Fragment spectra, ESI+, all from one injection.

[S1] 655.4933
strong (>30%): 655.493 [C39H68NaO6+ (precursor)]
medium (5-30%): 283.262 [C18H35O2+] 317.210 339.293 373.233 [C21H34NaO4+] 652.588
weak (<5%): 269.249 [C17H33O2+] 297.275 312.296 319.222 653.454 653.589 653.769
Result: Best ion formula, uncertain: C39H68NaO6+. tR 624 s.

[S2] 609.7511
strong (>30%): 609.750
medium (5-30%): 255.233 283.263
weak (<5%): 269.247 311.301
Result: Reads as inorganic or metal-containing ion. A better scan would help confirm this. tR 626 s.

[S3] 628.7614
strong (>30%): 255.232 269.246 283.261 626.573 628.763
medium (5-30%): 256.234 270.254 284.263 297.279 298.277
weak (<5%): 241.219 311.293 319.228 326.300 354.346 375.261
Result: Reads as inorganic or metal-containing ion. A better scan would help confirm this. tR 639 s.

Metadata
Organism: Mus musculus
Mass spectrometer: impact
Preparation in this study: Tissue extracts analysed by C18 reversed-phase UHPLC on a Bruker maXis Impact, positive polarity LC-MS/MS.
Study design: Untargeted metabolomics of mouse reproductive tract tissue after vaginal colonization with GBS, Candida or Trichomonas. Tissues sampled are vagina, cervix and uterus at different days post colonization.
Material: uterus
Method: C18 RP-UHPLC positive maXis Impact
Treatment: GBS colonization
Tags: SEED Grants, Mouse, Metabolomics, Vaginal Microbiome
